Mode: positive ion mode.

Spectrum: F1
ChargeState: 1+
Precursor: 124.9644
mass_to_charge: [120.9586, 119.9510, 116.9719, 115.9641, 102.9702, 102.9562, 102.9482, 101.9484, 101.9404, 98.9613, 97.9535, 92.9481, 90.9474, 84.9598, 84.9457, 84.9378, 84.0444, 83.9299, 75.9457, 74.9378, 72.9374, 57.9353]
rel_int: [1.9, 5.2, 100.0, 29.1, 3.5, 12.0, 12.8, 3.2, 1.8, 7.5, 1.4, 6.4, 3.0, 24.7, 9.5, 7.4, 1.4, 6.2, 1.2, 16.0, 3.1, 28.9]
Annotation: Likely inorganic or metal-containing ion. (p = 0.80). RT = 132 s

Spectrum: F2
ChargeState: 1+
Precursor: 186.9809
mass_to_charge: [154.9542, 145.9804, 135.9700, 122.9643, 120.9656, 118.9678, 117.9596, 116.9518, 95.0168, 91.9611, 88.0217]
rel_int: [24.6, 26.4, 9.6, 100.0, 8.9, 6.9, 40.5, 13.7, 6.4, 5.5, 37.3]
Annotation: Likely inorganic or metal-containing ion. (p = 0.80). RT = 134 s

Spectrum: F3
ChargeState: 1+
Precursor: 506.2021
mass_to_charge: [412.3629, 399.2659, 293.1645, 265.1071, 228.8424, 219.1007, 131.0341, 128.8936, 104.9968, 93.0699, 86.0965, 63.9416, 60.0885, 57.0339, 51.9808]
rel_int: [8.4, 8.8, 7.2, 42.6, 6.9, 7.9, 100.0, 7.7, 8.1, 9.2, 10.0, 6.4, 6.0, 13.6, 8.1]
ann: [null, null, null, "C14H17O5+", null, "C13H15O3+", "C5H7O4+", null, null, "C7H9+", null, null, null, "C3H5O+", null]
Annotation: C25H32NO10+; most likely C25H28O10 as [M+NH4]+. No structure assigned. This scan alone may not settle the call. (p = 0.89). RT = 147 s.
Possible structures for C25H28O10 [M+NH4]+ (probability): CC(C)(c1ccc(OCC(COC=O)OC=O)cc1)c1ccc(OCC(COC=O)OC=O)cc1 (in silico) (0.17); other (0.83)

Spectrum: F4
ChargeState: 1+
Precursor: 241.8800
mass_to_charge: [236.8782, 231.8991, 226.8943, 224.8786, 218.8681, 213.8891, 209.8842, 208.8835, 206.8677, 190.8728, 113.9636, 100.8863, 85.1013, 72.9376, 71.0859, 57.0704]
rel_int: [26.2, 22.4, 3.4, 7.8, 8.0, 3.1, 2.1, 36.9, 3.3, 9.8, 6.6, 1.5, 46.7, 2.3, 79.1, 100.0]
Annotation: Likely inorganic or metal-containing ion. (p = 0.80). RT = 148 s

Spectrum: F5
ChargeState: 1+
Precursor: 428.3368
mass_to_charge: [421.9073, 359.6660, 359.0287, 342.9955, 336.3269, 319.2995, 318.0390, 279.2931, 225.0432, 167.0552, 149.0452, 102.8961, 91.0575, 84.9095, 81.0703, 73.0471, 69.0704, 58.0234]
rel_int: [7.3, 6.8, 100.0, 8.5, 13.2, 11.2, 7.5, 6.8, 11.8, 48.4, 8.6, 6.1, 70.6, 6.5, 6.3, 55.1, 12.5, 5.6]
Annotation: Likely siloxane background ion. (p = 0.95). RT = 161 s

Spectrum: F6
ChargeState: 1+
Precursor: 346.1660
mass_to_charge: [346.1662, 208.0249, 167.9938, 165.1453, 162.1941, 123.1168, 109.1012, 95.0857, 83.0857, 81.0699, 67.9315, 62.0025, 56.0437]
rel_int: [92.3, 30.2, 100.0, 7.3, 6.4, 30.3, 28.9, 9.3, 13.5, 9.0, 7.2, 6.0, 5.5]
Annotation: No confident match or formula. RT = 183 s

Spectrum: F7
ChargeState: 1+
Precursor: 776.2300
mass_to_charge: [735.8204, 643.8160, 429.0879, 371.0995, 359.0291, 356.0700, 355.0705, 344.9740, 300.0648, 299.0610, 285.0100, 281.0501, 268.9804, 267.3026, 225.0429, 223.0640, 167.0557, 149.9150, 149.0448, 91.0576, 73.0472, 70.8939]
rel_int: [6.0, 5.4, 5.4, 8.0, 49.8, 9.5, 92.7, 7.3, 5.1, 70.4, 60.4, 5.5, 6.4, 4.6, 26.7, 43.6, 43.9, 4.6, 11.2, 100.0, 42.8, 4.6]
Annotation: Likely siloxane background ion. (p = 0.95). RT = 191 s

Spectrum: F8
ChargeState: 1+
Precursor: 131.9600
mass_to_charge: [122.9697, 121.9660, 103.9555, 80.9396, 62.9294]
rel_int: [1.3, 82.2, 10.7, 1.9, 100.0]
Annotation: Likely inorganic or metal-containing ion. (p = 0.80). RT = 348 s

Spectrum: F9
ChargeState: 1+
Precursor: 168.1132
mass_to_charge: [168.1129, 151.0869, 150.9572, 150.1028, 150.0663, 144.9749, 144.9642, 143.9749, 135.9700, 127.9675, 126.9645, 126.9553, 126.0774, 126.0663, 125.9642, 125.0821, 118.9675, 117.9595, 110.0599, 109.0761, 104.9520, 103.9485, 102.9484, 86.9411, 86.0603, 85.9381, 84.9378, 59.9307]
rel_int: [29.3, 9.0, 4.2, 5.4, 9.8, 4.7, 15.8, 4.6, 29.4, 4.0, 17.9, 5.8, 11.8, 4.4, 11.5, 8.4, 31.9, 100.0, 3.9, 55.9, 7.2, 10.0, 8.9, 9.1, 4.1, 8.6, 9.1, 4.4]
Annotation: C8H14N3O+; most likely C8H13N3O as [M+H]+. No structure assigned. Some main peaks are unassigned, so the spectrum may be mixed. RT = 351 s

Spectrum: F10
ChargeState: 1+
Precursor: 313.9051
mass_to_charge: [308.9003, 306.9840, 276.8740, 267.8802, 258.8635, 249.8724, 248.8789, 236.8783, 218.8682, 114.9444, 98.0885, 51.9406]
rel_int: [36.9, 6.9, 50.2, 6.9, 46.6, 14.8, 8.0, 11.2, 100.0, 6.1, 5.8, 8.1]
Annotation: Likely inorganic or metal-containing ion. (p = 0.80). RT = 354 s

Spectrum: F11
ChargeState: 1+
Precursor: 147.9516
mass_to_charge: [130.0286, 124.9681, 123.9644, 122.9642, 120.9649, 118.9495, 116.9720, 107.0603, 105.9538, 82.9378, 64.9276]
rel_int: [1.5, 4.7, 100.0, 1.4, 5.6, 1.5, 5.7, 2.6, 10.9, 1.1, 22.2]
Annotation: Likely inorganic or metal-containing ion. (p = 0.80). RT = 355 s

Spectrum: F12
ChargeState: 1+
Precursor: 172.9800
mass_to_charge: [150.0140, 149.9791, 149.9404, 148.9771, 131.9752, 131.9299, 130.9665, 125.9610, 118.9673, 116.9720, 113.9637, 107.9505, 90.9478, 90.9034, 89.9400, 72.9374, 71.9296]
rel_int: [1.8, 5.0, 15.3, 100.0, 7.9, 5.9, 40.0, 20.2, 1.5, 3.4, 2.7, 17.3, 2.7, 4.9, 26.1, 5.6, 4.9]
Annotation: Likely inorganic or metal-containing ion. (p = 0.80). RT = 400 s

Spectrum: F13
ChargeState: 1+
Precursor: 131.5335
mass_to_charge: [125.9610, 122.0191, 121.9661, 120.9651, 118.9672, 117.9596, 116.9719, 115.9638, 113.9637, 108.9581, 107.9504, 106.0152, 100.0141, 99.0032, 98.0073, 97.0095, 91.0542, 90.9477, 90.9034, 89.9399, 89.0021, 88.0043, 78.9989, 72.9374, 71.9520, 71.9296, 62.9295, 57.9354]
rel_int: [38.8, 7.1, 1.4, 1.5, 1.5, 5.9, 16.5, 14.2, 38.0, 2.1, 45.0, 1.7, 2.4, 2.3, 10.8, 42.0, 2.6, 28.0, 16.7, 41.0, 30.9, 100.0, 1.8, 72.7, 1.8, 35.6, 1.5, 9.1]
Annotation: Likely inorganic or metal-containing ion. (p = 0.80). RT = 606 s

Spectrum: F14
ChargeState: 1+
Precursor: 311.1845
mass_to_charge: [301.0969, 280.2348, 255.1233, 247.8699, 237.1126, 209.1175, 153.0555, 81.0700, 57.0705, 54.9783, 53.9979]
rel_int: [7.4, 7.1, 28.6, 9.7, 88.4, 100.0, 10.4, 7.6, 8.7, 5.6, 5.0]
ann: [null, null, "C13H19O5+", null, "C13H17O4+", "C12H17O3+", "C8H9O3+", "C6H9+", "C4H9+", null, null]
Annotation: C17H27O5+; most likely C17H26O5 as [M+H]+. No structure assigned. (p = 0.81). RT = 622 s

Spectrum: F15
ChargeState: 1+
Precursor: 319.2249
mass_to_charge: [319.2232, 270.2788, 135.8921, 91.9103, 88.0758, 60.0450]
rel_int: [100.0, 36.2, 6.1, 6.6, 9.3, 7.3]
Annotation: Ion formula probably C18H32NaO3+. Another ion of the same compound would help confirm this. RT = 624 s

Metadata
Acquired on: Q Exactive
Study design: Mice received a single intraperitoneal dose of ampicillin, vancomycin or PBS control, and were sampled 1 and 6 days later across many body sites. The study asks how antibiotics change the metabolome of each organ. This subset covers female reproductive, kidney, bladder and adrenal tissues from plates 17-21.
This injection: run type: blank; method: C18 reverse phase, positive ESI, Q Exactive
Project: ABX 3D Mouse Plates 17-21
Repository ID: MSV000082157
